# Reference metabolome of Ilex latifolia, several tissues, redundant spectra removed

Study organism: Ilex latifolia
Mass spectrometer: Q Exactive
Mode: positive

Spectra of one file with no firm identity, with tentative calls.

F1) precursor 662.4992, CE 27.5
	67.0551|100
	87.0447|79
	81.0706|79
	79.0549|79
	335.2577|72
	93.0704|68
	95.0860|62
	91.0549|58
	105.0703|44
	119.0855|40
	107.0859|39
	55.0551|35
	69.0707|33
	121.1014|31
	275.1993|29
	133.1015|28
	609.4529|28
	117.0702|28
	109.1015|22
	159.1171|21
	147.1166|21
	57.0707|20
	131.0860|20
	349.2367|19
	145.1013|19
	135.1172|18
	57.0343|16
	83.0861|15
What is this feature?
Ion formula probably C39H68NO7+.
Peak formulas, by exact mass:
m/z 55.0551 C4H7+
m/z 57.0343 C3H5O+
m/z 57.0707 C4H9+
m/z 67.0551 C5H7+
m/z 69.0707 C5H9+
m/z 79.0549 C6H7+
m/z 81.0706 C6H9+
m/z 83.0861 C6H11+
m/z 87.0447 C4H7O2+
m/z 91.0549 C7H7+
m/z 93.0704 C7H9+
m/z 95.0860 C7H11+
m/z 105.0703 C8H9+
m/z 107.0859 C8H11+
m/z 109.1015 C8H13+
m/z 117.0702 C9H9+
m/z 119.0855 C9H11+
m/z 121.1014 C9H13+
m/z 131.0860 C10H11+
m/z 133.1015 C10H13+
m/z 135.1172 C10H15+
m/z 145.1013 C11H13+
m/z 147.1166 C11H15+
m/z 159.1171 C12H15+
m/z 609.4529 C39H61O5+ (loss of 2 H2O + NH3)

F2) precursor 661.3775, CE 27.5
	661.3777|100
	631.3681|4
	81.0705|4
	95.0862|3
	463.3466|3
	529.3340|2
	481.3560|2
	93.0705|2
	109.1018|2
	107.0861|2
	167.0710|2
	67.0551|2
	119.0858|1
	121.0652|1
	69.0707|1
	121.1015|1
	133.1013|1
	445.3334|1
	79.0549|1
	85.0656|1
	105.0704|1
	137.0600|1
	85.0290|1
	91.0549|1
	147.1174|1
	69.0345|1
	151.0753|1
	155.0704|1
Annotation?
Mass differences fit CH2O to 631.3681. Small ions: 167.0710 C9H11O3+, 155.0704 C8H11O3+, 147.1174 C11H15+, 137.0600 C8H9O2+, 133.1013 C10H13+, 121.1015 C9H13+, 121.0652 C8H9O+, 119.0858 C9H11+, 109.1018 C8H13+, 107.0861 C8H11+, 105.0704 C8H9+, 95.0862 C7H11+, 93.0705 C7H9+, 85.0290 C4H5O2+, 81.0705 C6H9+. Formula candidates: C37H57O8S+, score 0.17. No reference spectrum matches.

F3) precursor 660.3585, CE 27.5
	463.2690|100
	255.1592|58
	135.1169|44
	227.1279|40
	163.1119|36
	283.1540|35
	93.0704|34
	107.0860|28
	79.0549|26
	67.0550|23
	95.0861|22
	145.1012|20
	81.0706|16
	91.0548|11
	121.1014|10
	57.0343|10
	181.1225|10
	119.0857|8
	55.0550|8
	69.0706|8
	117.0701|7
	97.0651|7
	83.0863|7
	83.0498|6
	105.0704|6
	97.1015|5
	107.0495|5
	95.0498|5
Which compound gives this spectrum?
Ion C32H54NO13+, likely [M+NH4]+ of C32H50O13; structure open.
Peak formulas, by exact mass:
m/z 55.0550 C4H7+
m/z 57.0343 C3H5O+
m/z 67.0550 C5H7+
m/z 69.0706 C5H9+
m/z 79.0549 C6H7+
m/z 81.0706 C6H9+
m/z 83.0498 C5H7O+
m/z 83.0863 C6H11+
m/z 91.0548 C7H7+
m/z 93.0704 C7H9+
m/z 95.0498 C6H7O+
m/z 95.0861 C7H11+
m/z 97.0651 C6H9O+
m/z 97.1015 C7H13+
m/z 105.0704 C8H9+
m/z 107.0495 C7H7O+
m/z 107.0860 C8H11+
m/z 117.0701 C9H9+
m/z 119.0857 C9H11+
m/z 121.1014 C9H13+
m/z 135.1169 C10H15+
m/z 145.1012 C11H13+
m/z 163.1119 C11H15O+
m/z 181.1225 C11H17O2+
m/z 227.1279 C12H19O4+
m/z 255.1592 C14H23O4+
m/z 283.1540 C15H23O5+
m/z 463.2690 C26H39O7+ (loss of C6H15NO6)

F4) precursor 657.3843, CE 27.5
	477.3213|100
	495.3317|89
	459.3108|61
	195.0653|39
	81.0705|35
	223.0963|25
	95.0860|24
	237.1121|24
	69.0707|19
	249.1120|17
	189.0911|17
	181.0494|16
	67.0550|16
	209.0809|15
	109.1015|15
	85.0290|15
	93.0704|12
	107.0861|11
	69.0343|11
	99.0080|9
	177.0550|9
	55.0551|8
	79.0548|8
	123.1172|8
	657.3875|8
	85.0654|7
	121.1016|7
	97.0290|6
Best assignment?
Ion formula probably C34H57O12+.
Peak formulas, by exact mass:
m/z 55.0551 C4H7+
m/z 67.0550 C5H7+
m/z 69.0343 C4H5O+
m/z 69.0707 C5H9+
m/z 79.0548 C6H7+
m/z 81.0705 C6H9+
m/z 85.0290 C4H5O2+
m/z 85.0654 C5H9O+
m/z 93.0704 C7H9+
m/z 95.0860 C7H11+
m/z 97.0290 C5H5O2+
m/z 99.0080 C4H3O3+
m/z 107.0861 C8H11+
m/z 109.1015 C8H13+
m/z 121.1016 C9H13+
m/z 123.1172 C9H15+
m/z 177.0550 C10H9O3+
m/z 181.0494 C9H9O4+
m/z 189.0911 C12H13O2+
m/z 195.0653 C10H11O4+
m/z 209.0809 C11H13O4+
m/z 223.0963 C12H15O4+
m/z 237.1121 C13H17O4+
m/z 249.1120 C14H17O4+
m/z 459.3108 C28H43O5+ (loss of C6H14O7)
m/z 477.3213 C28H45O6+ (loss of C6H12O6)
m/z 495.3317 C28H47O7+ (loss of C6H10O5)
m/z 657.3875 precursor

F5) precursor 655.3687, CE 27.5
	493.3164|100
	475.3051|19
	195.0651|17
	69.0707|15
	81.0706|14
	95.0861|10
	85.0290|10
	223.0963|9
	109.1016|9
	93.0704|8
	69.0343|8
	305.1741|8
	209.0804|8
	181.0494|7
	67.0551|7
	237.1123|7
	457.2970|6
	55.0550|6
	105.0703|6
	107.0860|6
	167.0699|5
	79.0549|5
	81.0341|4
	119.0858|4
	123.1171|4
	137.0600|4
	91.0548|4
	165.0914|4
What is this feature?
Ion formula probably C34H55O12+.
Peak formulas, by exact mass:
m/z 55.0550 C4H7+
m/z 67.0551 C5H7+
m/z 69.0343 C4H5O+
m/z 69.0707 C5H9+
m/z 79.0549 C6H7+
m/z 81.0341 C5H5O+
m/z 81.0706 C6H9+
m/z 85.0290 C4H5O2+
m/z 91.0548 C7H7+
m/z 93.0704 C7H9+
m/z 95.0861 C7H11+
m/z 105.0703 C8H9+
m/z 107.0860 C8H11+
m/z 109.1016 C8H13+
m/z 119.0858 C9H11+
m/z 123.1171 C9H15+
m/z 137.0600 C8H9O2+
m/z 165.0914 C10H13O2+
m/z 167.0699 C9H11O3+
m/z 181.0494 C9H9O4+
m/z 195.0651 C10H11O4+
m/z 209.0804 C11H13O4+
m/z 223.0963 C12H15O4+
m/z 237.1123 C13H17O4+
m/z 457.2970 C28H41O5+ (loss of C6H14O7)
m/z 475.3051 C28H43O6+ (loss of C6H12O6)
m/z 493.3164 C28H45O7+ (loss of C6H10O5)

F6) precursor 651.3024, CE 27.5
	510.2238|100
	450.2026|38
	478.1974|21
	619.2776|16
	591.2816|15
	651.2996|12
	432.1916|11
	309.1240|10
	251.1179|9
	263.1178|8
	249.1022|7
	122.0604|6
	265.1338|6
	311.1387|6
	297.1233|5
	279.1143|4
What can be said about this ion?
Mass differences fit CH4O to 619.2776, C2H4O2 to 591.2816. Small ions: 122.0604 C7H8NO+. No formula scored well. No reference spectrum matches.

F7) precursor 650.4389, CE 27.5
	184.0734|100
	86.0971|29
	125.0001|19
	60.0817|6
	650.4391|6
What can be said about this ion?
Likely the lipid PC 25:1;O (C33H65NO9P, [M]+).
Peak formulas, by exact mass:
m/z 60.0817 C3H10N+
m/z 86.0971 C5H12N+
m/z 125.0001 C2H6O4P+
m/z 184.0734 C5H15NO4P+
m/z 650.4391 precursor

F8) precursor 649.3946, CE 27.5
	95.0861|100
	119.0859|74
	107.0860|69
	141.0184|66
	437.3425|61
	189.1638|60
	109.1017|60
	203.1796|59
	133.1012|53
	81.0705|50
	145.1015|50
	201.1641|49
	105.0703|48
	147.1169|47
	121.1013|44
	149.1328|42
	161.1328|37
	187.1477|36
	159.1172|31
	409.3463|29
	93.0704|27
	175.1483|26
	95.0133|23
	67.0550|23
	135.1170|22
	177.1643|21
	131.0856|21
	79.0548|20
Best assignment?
Tentatively CC1(C)CCC2(C(=O)O)CCC3(C)C(=CCC4C5(C)CC(O)C(OC6OC(C(=O)O)C(O)C(O)C6O)C(C)(C)C5CCC43C)C2C1 or a related isomer (C36H56O10, [M+H]+).
Peak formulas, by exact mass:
m/z 67.0550 C5H7+
m/z 79.0548 C6H7+
m/z 81.0705 C6H9+
m/z 93.0704 C7H9+
m/z 95.0133 C5H3O2+
m/z 95.0861 C7H11+
m/z 105.0703 C8H9+
m/z 107.0860 C8H11+
m/z 109.1017 C8H13+
m/z 119.0859 C9H11+
m/z 121.1013 C9H13+
m/z 131.0856 C10H11+
m/z 133.1012 C10H13+
m/z 135.1170 C10H15+
m/z 141.0184 C6H5O4+
m/z 145.1015 C11H13+
m/z 147.1169 C11H15+
m/z 149.1328 C11H17+
m/z 159.1172 C12H15+
m/z 161.1328 C12H17+
m/z 175.1483 C13H19+
m/z 177.1643 C13H21+
m/z 187.1477 C14H19+
m/z 189.1638 C14H21+
m/z 201.1641 C15H21+
m/z 203.1796 C15H23+
m/z 409.3463 C29H45O+
m/z 437.3425 C30H45O2+

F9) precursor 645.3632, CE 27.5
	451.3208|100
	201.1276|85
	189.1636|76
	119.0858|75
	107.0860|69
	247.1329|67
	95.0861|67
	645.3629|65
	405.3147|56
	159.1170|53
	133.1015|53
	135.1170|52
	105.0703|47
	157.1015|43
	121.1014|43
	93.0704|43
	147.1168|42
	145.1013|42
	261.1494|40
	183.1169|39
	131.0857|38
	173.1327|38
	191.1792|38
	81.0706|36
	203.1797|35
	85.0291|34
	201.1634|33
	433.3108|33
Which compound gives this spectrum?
Ion formula probably C36H53O10+.
Peak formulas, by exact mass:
m/z 81.0706 C6H9+
m/z 85.0291 C4H5O2+
m/z 93.0704 C7H9+
m/z 95.0861 C7H11+
m/z 105.0703 C8H9+
m/z 107.0860 C8H11+
m/z 119.0858 C9H11+
m/z 121.1014 C9H13+
m/z 131.0857 C10H11+
m/z 133.1015 C10H13+
m/z 135.1170 C10H15+
m/z 145.1013 C11H13+
m/z 147.1168 C11H15+
m/z 157.1015 C12H13+
m/z 159.1170 C12H15+
m/z 173.1327 C13H17+
m/z 183.1169 C14H15+
m/z 189.1636 C14H21+
m/z 191.1792 C14H23+
m/z 201.1276 C14H17O+
m/z 201.1634 C15H21+
m/z 203.1797 C15H23+
m/z 247.1329 C15H19O3+
m/z 261.1494 C16H21O3+
m/z 433.3108 C30H41O2+
m/z 451.3208 C30H43O3+ (loss of C6H10O7)
m/z 645.3629 precursor

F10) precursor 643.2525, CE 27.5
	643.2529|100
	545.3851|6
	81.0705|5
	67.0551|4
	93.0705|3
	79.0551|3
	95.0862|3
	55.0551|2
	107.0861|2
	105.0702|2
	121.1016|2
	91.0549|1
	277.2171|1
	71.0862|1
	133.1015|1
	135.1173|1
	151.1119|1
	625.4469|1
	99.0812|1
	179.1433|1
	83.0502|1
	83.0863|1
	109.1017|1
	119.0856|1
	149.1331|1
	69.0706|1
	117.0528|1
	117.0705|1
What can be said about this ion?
Small ions: 151.1119 C10H15O+, 149.1331 C11H17+, 135.1173 C10H15+, 133.1015 C10H13+, 121.1016 C9H13+, 119.0856 C9H11+, 117.0705 C9H9+, 109.1017 C8H13+, 107.0861 C8H11+, 105.0702 C8H9+, 93.0705 C7H9+, 91.0549 C7H7+. Possible markers: 91.0549 (benzyl or tropylium). No formula scored well. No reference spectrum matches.

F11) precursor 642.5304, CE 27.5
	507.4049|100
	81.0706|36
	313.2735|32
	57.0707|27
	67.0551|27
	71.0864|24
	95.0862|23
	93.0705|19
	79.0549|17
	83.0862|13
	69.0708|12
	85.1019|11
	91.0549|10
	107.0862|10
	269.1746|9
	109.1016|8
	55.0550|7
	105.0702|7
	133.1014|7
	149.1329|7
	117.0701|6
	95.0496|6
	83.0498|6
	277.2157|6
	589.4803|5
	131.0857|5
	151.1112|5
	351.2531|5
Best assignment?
Small ions: 149.1329 C11H17+, 133.1014 C10H13+, 117.0701 C9H9+, 109.1016 C8H13+, 107.0862 C8H11+, 105.0702 C8H9+, 95.0862 C7H11+, 95.0496 C6H7O+, 93.0705 C7H9+, 91.0549 C7H7+, 83.0862 C6H11+, 83.0498 C5H7O+. No formula scored well. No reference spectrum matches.

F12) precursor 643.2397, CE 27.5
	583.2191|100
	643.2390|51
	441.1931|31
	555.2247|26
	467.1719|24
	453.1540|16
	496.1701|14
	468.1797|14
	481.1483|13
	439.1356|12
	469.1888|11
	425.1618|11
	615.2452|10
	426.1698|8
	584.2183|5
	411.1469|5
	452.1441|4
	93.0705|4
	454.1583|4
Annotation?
Ion formula probably C34H35N4O9+.
Peak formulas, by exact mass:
m/z 93.0705 C7H9+
m/z 411.1469 C24H19N4O3+
m/z 425.1618 C25H21N4O3+
m/z 441.1931 C26H25N4O3+
m/z 469.1888 C27H25N4O4+ (loss of C7H10O5)
m/z 481.1483 C24H23N3O8+•
m/z 555.2247 C31H31N4O6+ (loss of C3H4O3)
m/z 583.2191 C32H31N4O7+ (loss of C2H4O2)
m/z 615.2452 C33H35N4O8+ (loss of CO)
m/z 643.2390 precursor

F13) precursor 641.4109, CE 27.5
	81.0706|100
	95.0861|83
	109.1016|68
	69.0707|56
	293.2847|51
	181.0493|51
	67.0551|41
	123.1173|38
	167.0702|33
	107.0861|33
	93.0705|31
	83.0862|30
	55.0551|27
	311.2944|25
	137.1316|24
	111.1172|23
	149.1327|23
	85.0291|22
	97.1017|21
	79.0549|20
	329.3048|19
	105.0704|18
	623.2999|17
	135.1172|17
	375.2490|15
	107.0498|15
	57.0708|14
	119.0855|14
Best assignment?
Ion C31H61O13+, likely [M+H]+ of C31H60O13; structure open.
Peak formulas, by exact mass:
m/z 55.0551 C4H7+
m/z 57.0708 C4H9+
m/z 67.0551 C5H7+
m/z 69.0707 C5H9+
m/z 79.0549 C6H7+
m/z 81.0706 C6H9+
m/z 83.0862 C6H11+
m/z 85.0291 C4H5O2+
m/z 93.0705 C7H9+
m/z 95.0861 C7H11+
m/z 97.1017 C7H13+
m/z 105.0704 C8H9+
m/z 107.0498 C7H7O+
m/z 107.0861 C8H11+
m/z 109.1016 C8H13+
m/z 111.1172 C8H15+
m/z 119.0855 C9H11+
m/z 123.1173 C9H15+
m/z 135.1172 C10H15+
m/z 149.1327 C11H17+
m/z 167.0702 C9H11O3+
m/z 181.0493 C9H9O4+
m/z 293.2847 C20H37O+
m/z 311.2944 C20H39O2+
m/z 329.3048 C20H41O3+

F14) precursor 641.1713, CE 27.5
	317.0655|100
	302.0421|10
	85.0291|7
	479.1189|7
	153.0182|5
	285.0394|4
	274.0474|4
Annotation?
Ion C28H33O17+, likely [M+H]+ of C28H32O17; structure open. Class: Flavonoids.
Peak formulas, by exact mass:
m/z 85.0291 C4H5O2+
m/z 153.0182 C7H5O4+
m/z 285.0394 C15H9O6+
m/z 302.0421 C15H10O7+•
m/z 317.0655 C16H13O7+
m/z 479.1189 C22H23O12+ (loss of C6H10O5)
Possible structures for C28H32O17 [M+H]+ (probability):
30% Isorhamnetin 3-gentiobioside, COc1cc(-c2oc3cc(O)cc(O)c3c(=O)c2OC2OC(COC3OC(CO)C(O)C(O)C3O)C(O)C(O)C2O)ccc1O
9% Isorhamnetin 3-sophoroside, COc1cc(-c2oc3cc(O)cc(O)c3c(=O)c2OC2OC(CO)C(O)C(O)C2OC2OC(CO)C(O)C(O)C2O)ccc1O
3% RH-Mpap, COc1cc(O)c2c(=O)c(OC3OC(CO)C(O)C(O)C3OC3OC(CO)C(O)C(O)C3O)c(-c3ccc(O)c(O)c3)oc2c1
58% not listed

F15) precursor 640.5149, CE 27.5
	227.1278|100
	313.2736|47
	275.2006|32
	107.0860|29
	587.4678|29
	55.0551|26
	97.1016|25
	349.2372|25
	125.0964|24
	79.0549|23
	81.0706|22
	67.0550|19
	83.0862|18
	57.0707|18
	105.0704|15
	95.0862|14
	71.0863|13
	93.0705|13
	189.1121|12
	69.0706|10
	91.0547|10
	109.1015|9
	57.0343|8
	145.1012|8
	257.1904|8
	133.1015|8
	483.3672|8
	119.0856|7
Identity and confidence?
Ion formula probably C37H70NO7+.
Peak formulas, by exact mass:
m/z 55.0551 C4H7+
m/z 57.0343 C3H5O+
m/z 57.0707 C4H9+
m/z 67.0550 C5H7+
m/z 69.0706 C5H9+
m/z 71.0863 C5H11+
m/z 79.0549 C6H7+
m/z 81.0706 C6H9+
m/z 83.0862 C6H11+
m/z 91.0547 C7H7+
m/z 93.0705 C7H9+
m/z 95.0862 C7H11+
m/z 97.1016 C7H13+
m/z 105.0704 C8H9+
m/z 107.0860 C8H11+
m/z 109.1015 C8H13+
m/z 119.0856 C9H11+
m/z 125.0964 C8H13O+
m/z 133.1015 C10H13+
m/z 145.1012 C11H13+
m/z 189.1121 C9H17O4+
m/z 227.1278 C12H19O4+
m/z 257.1904 C18H25O+
m/z 275.2006 C18H27O2+
m/z 313.2736 C19H37O3+
m/z 349.2372 C21H33O4+
m/z 587.4678 C37H63O5+ (loss of 2 H2O + NH3)

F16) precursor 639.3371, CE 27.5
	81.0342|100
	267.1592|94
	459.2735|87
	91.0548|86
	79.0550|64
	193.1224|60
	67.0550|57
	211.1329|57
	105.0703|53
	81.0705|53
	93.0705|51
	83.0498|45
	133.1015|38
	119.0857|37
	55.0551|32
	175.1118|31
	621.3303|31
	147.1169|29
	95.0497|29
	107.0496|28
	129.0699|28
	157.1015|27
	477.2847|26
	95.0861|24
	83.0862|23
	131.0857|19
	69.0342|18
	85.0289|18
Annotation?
Ion formula probably C33H51O12+.
Peak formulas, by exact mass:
m/z 55.0551 C4H7+
m/z 67.0550 C5H7+
m/z 69.0342 C4H5O+
m/z 79.0550 C6H7+
m/z 81.0342 C5H5O+
m/z 81.0705 C6H9+
m/z 83.0498 C5H7O+
m/z 83.0862 C6H11+
m/z 85.0289 C4H5O2+
m/z 91.0548 C7H7+
m/z 93.0705 C7H9+
m/z 95.0497 C6H7O+
m/z 95.0861 C7H11+
m/z 105.0703 C8H9+
m/z 107.0496 C7H7O+
m/z 119.0857 C9H11+
m/z 129.0699 C10H9+
m/z 131.0857 C10H11+
m/z 133.1015 C10H13+
m/z 147.1169 C11H15+
m/z 157.1015 C12H13+
m/z 175.1118 C12H15O+
m/z 193.1224 C12H17O2+
m/z 211.1329 C12H19O3+
m/z 267.1592 C15H23O4+
m/z 477.2847 C27H41O7+ (loss of C6H10O5)

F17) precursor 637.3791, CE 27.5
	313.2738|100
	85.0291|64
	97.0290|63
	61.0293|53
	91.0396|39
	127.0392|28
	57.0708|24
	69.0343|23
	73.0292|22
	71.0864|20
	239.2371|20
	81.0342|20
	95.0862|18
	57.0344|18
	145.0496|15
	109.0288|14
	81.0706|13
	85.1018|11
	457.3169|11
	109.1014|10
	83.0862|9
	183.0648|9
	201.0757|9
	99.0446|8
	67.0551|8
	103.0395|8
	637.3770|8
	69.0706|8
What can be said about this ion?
Ion formula probably C31H57O13+.
Peak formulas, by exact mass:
m/z 57.0344 C3H5O+
m/z 57.0708 C4H9+
m/z 61.0293 C2H5O2+
m/z 67.0551 C5H7+
m/z 69.0343 C4H5O+
m/z 69.0706 C5H9+
m/z 71.0864 C5H11+
m/z 73.0292 C3H5O2+
m/z 81.0342 C5H5O+
m/z 81.0706 C6H9+
m/z 83.0862 C6H11+
m/z 85.0291 C4H5O2+
m/z 85.1018 C6H13+
m/z 91.0396 C3H7O3+
m/z 95.0862 C7H11+
m/z 97.0290 C5H5O2+
m/z 99.0446 C5H7O2+
m/z 103.0395 C4H7O3+
m/z 109.0288 C6H5O2+
m/z 109.1014 C8H13+
m/z 127.0392 C6H7O3+
m/z 145.0496 C6H9O4+
m/z 183.0648 C9H11O4+
m/z 201.0757 C9H13O5+
m/z 239.2371 C16H31O+
m/z 313.2738 C19H37O3+
m/z 457.3169 C25H45O7+ (loss of C6H12O6)
m/z 637.3770 precursor

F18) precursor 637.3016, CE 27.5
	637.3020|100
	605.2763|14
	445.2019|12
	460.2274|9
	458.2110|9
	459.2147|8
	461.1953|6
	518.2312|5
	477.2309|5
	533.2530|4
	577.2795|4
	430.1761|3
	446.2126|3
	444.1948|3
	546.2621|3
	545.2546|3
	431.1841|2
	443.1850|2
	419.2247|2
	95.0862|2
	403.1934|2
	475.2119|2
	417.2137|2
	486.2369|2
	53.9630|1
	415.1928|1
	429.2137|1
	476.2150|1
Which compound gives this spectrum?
Ion C37H41N4O6+, likely [M+H]+ of C37H40N4O6; structure open. Class: Tetrapyrroles and derivatives.
Peak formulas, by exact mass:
m/z 95.0862 C7H11+
m/z 403.1934 C27H23N4+
m/z 415.1928 C28H23N4+
m/z 417.2137 C21H29N4O5+
m/z 419.2247 C28H27N4+
m/z 429.2137 C22H29N4O5+
m/z 430.1761 C25H24N3O4+
m/z 431.1841 C25H25N3O4+•
m/z 446.2126 C31H28NO2+ (loss of C6H13N3O4)
m/z 460.2274 C32H30NO2+ (loss of C5H11N3O4)
m/z 461.1953 C26H27N3O5+•
m/z 475.2119 C29H31O6+ (loss of C8H10N4)
m/z 518.2312 C29H32N3O6+ (loss of C8H9N)
m/z 533.2530 C30H35N3O6+•
m/z 545.2546 C34H33N4O3+ (loss of C3H8O3)
m/z 546.2621 C31H36N3O6+ (loss of C6H5N)
m/z 605.2763 C36H37N4O5+ (loss of CH4O)
m/z 637.3020 precursor
Possible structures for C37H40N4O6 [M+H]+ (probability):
17% C=CC1=C(C)C2=CC3=NC(=C(CC(=O)OC)C4=NC(=CC5=NC(=CC1=N2)C(C)=C5CC)C(C)=C4C(=O)OC)C(CCC(=O)OC)C3C
9% C=Cc1c2[nH]c(c1C)C=C1NC(=C3c4[nH]c(c(C)c4C(=O)C3C(=O)OC)C=c3[nH]c(c(C=O)c3CC)=C2)C(CCC(=O)OCC)C1C
74% not listed

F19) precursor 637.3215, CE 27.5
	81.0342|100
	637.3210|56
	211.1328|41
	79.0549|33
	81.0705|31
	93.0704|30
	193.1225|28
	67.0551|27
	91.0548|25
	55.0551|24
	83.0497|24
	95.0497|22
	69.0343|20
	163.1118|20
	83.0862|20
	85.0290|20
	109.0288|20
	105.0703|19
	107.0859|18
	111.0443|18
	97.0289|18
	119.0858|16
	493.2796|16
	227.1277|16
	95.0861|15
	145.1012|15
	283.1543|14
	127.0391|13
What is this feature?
Ion formula probably C33H49O12+.
Peak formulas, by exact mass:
m/z 55.0551 C4H7+
m/z 67.0551 C5H7+
m/z 69.0343 C4H5O+
m/z 79.0549 C6H7+
m/z 81.0342 C5H5O+
m/z 81.0705 C6H9+
m/z 83.0497 C5H7O+
m/z 83.0862 C6H11+
m/z 85.0290 C4H5O2+
m/z 91.0548 C7H7+
m/z 93.0704 C7H9+
m/z 95.0497 C6H7O+
m/z 95.0861 C7H11+
m/z 97.0289 C5H5O2+
m/z 105.0703 C8H9+
m/z 107.0859 C8H11+
m/z 109.0288 C6H5O2+
m/z 111.0443 C6H7O2+
m/z 119.0858 C9H11+
m/z 127.0391 C6H7O3+
m/z 145.1012 C11H13+
m/z 163.1118 C11H15O+
m/z 193.1225 C12H17O2+
m/z 211.1328 C12H19O3+
m/z 227.1277 C12H19O4+
m/z 283.1543 C15H23O5+
m/z 493.2796 C27H41O8+ (loss of C6H8O4)
m/z 637.3210 precursor
